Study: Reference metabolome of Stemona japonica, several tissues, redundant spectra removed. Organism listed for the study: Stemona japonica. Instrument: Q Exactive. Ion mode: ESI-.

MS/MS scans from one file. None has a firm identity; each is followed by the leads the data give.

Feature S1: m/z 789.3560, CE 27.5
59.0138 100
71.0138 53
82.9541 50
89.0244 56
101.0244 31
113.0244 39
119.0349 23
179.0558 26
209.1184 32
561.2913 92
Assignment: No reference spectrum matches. No confident formula. By mass alone: 119.0349 C4H7O4-, 113.0244 C5H5O3-, 101.0244 C4H5O3-, 89.0244 C3H5O3-, 71.0138 C3H3O2-, 59.0138 C2H3O2-.

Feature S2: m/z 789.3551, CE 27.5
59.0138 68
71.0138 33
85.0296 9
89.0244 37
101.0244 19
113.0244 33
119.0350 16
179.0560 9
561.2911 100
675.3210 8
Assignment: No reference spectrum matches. No confident formula. By mass alone: 119.0350 C4H7O4-, 113.0244 C5H5O3-, 101.0244 C4H5O3-, 89.0244 C3H5O3-, 85.0296 C4H5O2-, 71.0138 C3H3O2-, 59.0138 C2H3O2-.

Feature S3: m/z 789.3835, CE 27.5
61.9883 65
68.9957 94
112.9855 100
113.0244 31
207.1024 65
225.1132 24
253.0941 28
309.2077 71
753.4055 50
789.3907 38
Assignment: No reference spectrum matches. No confident formula. Neutral losses: HCl to 753.4055. By mass alone: 113.0244 C5H5O3-.

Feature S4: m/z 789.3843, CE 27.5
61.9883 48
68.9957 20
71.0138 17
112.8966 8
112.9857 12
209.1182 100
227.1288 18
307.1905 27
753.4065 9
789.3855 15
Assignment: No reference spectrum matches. No confident formula. By mass alone: 71.0138 C3H3O2-.

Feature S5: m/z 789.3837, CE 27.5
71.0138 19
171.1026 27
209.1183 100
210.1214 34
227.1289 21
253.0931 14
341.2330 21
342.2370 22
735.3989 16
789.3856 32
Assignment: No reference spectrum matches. No confident formula. By mass alone: 171.1026 C9H15O3-, 71.0138 C3H3O2-.

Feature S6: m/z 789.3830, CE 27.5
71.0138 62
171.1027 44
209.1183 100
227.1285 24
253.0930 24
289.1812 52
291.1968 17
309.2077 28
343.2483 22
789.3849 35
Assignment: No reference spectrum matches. No confident formula. By mass alone: 171.1027 C9H15O3-, 71.0138 C3H3O2-.

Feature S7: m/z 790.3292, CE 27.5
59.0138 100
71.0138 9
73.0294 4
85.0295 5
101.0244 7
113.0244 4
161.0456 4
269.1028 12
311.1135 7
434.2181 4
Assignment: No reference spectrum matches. No confident formula. By mass alone: 101.0244 C4H5O3-, 71.0138 C3H3O2-, 59.0138 C2H3O2-.

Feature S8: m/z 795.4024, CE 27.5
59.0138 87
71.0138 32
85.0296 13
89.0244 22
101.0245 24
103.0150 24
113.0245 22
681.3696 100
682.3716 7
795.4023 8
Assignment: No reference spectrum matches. No confident formula. By mass alone: 113.0245 C5H5O3-, 101.0245 C4H5O3-, 89.0244 C3H5O3-, 85.0296 C4H5O2-, 71.0138 C3H3O2-, 59.0138 C2H3O2-.

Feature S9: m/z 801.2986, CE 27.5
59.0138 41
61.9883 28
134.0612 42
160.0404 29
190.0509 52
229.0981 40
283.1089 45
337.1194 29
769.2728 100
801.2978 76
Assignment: Ion formula probably C41H45N4O13-. (p = 0.81).
Peak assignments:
59.0138 C2H3O2-
134.0612 C8H8NO-
160.0404 C9H6NO2-
190.0509 C10H8NO3-
229.0981 C13H13N2O2-
283.1089 C16H15N2O3-
337.1194 C19H17N2O4-
769.2728 C40H41N4O12- loss of CH4O
801.2978 C41H45N4O13- (precursor)

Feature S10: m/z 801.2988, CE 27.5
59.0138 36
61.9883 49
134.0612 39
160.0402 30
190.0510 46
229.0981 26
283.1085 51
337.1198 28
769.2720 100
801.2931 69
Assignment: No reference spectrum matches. No confident formula. Neutral losses: CH4O to 769.2720. By mass alone: 59.0138 C2H3O2-.

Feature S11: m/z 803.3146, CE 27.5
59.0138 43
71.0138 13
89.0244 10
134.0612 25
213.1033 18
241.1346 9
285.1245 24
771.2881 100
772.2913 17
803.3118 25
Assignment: [M-H]- of C41H48N4O13; a weak lead is Ep-PxB-5, C=CC1=C(C)C(=Cc2[nH]c(C3c4[nH]c(Cc5[nH]c(C=O)c(C)c5CCOC5OC(CO)C(O)C(O)C5O)c(C)c4C(=O)C3C(=O)OC)c(CCC(=O)O)c2C)NC1=O or something close to it. Class: Tetrapyrroles and derivatives. (p = 0.52).
Peak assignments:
59.0138 C2H3O2-
71.0138 C3H3O2-
89.0244 C3H5O3-
134.0612 C8H8NO-
213.1033 C13H13N2O-
241.1346 C15H17N2O-
285.1245 C16H17N2O3-
771.2881 C40H43N4O12- loss of CH4O
803.3118 C41H47N4O13- (precursor)
Chance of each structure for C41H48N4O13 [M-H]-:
52% Ep-PxB-5, C=CC1=C(C)C(=Cc2[nH]c(C3c4[nH]c(Cc5[nH]c(C=O)c(C)c5CCOC5OC(CO)C(O)C(O)C5O)c(C)c4C(=O)C3C(=O)OC)c(CCC(=O)O)c2C)NC1=O
48% not listed

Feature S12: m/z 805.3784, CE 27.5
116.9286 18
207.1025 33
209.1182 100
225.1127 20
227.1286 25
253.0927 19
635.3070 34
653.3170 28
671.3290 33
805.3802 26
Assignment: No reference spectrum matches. No confident formula.

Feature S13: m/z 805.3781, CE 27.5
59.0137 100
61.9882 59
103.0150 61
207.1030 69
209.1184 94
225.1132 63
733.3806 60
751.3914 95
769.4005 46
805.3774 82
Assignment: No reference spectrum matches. No confident formula. Neutral losses: HCl to 769.4005. By mass alone: 59.0137 C2H3O2-.

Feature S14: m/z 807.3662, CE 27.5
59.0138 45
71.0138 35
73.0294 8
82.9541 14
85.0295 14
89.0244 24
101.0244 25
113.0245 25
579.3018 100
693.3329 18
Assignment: Ion formula probably C37H59O19-. (p = 0.56).
Peak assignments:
59.0138 C2H3O2-
71.0138 C3H3O2-
73.0294 C3H5O2-
85.0295 C4H5O2-
89.0244 C3H5O3-
101.0244 C4H5O3-
113.0245 C5H5O3-
579.3018 C27H47O13-
693.3329 C32H53O16-

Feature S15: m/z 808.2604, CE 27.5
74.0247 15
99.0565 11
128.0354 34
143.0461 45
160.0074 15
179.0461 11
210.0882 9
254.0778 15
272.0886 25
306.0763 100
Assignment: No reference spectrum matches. No confident formula. By mass alone: 143.0461 C5H7N2O3-, 128.0354 C5H6NO3-, 99.0565 C4H7N2O-, 74.0247 C2H4NO2-.
